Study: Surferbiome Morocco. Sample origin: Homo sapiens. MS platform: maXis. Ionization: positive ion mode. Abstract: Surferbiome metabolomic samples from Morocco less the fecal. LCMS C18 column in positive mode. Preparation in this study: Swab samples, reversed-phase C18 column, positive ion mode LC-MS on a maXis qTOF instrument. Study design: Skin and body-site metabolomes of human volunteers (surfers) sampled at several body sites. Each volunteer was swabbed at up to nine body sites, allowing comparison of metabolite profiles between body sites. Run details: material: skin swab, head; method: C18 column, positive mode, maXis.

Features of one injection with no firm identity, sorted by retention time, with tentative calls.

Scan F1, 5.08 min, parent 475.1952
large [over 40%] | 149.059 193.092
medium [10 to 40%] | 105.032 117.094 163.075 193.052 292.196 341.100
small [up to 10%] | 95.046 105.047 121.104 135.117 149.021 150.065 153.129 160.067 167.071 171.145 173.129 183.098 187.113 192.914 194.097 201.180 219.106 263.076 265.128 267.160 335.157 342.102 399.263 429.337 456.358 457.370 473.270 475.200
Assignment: Ion formula probably C25H31O9+. This scan alone may not settle the call.

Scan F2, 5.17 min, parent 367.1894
large [over 40%] | 162.979 [C4H4O5P+] 180.991 [C4H6O6P+]
medium [10 to 40%] | 105.033 [C7H5O+] 121.100 181.996 199.000 [C4H8O7P+] 229.159 237.055 [C8H14O6P+] 255.066 [C8H16O7P+] 256.069 281.180 [C16H25O4+] 293.113 311.129 [C12H24O7P+] 365.139
small [up to 10%] | 93.070 [C7H9+] 95.083 104.065 112.088 139.077 [C8H11O2+] 152.989 163.081 171.101 [C9H15O3+] 185.134 [C14H17+] 196.131 213.044 213.136 233.082 [C6H18O7P+] 241.123 [C9H22O5P+] 250.149 251.143 [C11H24O4P+] 263.741 265.193 [C13H30O3P+] 275.212 313.215 351.271 365.231
Assignment: Likely formula C16H31O7P ([M+H]+, ion C16H32O7P+). Likely class: Organic phosphonic acids and derivatives. This scan alone may not settle the call.

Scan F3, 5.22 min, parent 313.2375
large [over 40%] | 149.061 [C9H9O2+] 277.215 295.228 [C18H31O3+]
medium [10 to 40%] | 95.087 [C7H11+] 105.032 109.101 [C8H13+] 137.129 139.111 [C9H15O+] 181.128 189.115 [C9H17O4+] 279.234 296.229 297.241
small [up to 10%] | 91.054 [C7H7+] 113.094 125.054 125.094 143.095 149.938 151.113 [C10H15O+] 153.084 171.098 181.026 181.050 181.165 185.150 187.021 209.160 245.165 246.062 249.218 249.253 278.177 278.221 279.192 305.084
Assignment: Ion formula C18H33O4+; adduct and structure open. This scan alone may not settle the call.

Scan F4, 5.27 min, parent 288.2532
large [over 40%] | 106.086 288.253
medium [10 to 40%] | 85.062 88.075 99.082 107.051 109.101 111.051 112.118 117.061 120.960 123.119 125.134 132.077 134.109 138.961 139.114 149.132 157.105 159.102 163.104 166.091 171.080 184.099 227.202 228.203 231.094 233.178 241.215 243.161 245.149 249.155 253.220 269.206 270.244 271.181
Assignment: [M+H]+ of C16H33NO3; a weak lead is Lauryl diethanolamide, CCCCCCCCCCCC(=O)N(CCO)CCO or something close to it.

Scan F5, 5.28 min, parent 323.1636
large [over 40%] | 323.166 [C16H23N2O5+ precursor]
medium [10 to 40%] | 123.077 [C3H11N2O3+] 151.077 [C9H11O2+] 167.107 [C10H15O2+] 176.083 229.123 [C15H17O2+] 259.174 260.177 295.169 [C15H23N2O4+] 321.202
small [up to 10%] | 103.055 [C8H7+] 105.068 [C3H9N2O2+] 107.053 126.054 133.062 [C4H9N2O3+] 133.086 [C6H13O3+] 135.080 [C9H11O+] 138.128 [C9H16N+] 139.069 146.073 147.082 [C10H11O+] 167.063 [C11H7N2+] 171.099 173.101 201.091 [C13H13O2+] 206.109 207.150 [C12H19N2O+] 211.108 [C10H15N2O3+] 230.128 232.220 234.988 235.073 [C11H11N2O4+] 269.115 [C12H17N2O5+] 278.227 292.678 304.188
Assignment: Ion formula probably C16H23N2O5+. The call may need more than this one scan.

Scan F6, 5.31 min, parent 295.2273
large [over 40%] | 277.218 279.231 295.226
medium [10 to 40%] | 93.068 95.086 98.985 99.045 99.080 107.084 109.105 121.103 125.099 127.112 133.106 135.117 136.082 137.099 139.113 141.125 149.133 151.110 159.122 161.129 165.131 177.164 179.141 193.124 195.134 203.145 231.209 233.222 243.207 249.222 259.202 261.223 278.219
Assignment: Precursor loses H2O to 277.218, CH2O2 to 249.222, CH2O2 + H2O to 231.209. Small ions: 121.103 C9H13+.

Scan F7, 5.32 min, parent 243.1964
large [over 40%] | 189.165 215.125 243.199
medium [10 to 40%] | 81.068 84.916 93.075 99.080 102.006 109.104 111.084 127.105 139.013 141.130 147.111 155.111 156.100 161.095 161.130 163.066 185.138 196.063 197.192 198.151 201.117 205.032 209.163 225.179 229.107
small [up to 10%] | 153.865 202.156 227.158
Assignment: Ion formula probably C14H27O3+. Much of the strong signal is not assigned to this ion.

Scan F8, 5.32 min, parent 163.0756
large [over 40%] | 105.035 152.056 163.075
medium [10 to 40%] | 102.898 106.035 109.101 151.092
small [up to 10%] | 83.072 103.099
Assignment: Ion formula C10H11O2+; adduct and structure open. This scan alone may not settle the call.

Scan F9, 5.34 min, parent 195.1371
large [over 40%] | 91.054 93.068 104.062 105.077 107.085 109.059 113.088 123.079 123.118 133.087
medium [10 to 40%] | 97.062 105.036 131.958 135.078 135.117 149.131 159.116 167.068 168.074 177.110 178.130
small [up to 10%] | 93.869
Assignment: Precursor loses 2 H2O to 159.116, CH2O2 to 149.131, C2H4O2 to 135.117.

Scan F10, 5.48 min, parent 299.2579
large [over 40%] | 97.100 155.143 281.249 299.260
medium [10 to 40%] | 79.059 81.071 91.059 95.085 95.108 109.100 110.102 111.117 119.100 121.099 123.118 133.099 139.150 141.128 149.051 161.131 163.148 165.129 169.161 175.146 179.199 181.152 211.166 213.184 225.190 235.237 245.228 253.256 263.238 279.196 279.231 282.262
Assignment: Ion formula probably C18H35O3+.

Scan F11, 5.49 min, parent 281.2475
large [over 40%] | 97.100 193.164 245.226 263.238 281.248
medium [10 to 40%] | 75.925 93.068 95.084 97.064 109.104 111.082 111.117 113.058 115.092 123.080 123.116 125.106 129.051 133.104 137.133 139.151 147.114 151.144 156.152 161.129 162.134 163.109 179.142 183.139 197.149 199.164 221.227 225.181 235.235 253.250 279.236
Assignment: Ion formula probably C18H33O2+.

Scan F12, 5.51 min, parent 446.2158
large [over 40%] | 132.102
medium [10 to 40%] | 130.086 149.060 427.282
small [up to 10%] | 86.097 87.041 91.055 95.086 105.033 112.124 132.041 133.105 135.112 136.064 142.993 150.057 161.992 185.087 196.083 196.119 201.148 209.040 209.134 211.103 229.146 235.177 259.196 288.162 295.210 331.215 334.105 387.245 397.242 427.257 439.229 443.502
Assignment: Small ions: 135.112 C5H15N2O2+, 91.055 C7H7+, 86.097 C5H12N+.

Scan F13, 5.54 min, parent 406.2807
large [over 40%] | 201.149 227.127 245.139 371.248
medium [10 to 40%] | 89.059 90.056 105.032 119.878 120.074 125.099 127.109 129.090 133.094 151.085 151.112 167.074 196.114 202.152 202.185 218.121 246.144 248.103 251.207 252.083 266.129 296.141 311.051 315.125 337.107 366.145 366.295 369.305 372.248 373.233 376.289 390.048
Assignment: Ion formula probably C20H40NO7+. Another ion of the same compound would help confirm this.

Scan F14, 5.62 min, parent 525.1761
large [over 40%] | 265.142 [C13H22NaO4+] 525.174 [C26H30NaO10+ precursor]
medium [10 to 40%] | 180.992 247.134 523.326
small [up to 10%] | 87.045 [C4H7O2+] 129.054 [C4H10NaO3+] 146.090 151.106 153.107 157.082 164.078 171.108 175.111 [C10H16NaO+] 179.071 204.071 235.002 248.142 261.109 [C13H18NaO4+] 263.159 274.160 277.170 305.106 [C16H17O6+] 318.209 337.106 [C18H18NaO5+] 338.096 363.295 367.750 392.200 409.127 [C21H22NaO7+] 441.334 489.354 498.220 507.325 522.317 523.274
Assignment: Likely formula C26H30O10 ([M+Na]+, ion C26H30NaO10+). Another ion of the same compound would help confirm this.

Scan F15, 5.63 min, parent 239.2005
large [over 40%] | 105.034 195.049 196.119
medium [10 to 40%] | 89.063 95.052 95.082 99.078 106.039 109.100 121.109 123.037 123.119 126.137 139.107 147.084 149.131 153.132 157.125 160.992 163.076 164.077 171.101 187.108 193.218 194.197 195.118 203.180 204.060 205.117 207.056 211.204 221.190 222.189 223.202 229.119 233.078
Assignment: Ion formula C15H27O2+; adduct and structure open. This scan alone may not settle the call. Much of the strong signal is not assigned to this ion.

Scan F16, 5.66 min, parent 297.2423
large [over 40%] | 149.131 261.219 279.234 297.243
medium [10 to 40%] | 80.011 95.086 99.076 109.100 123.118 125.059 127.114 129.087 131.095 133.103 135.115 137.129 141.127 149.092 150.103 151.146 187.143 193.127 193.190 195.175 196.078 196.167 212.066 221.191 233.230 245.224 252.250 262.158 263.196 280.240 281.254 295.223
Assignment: Ion formula probably C18H33O3+.
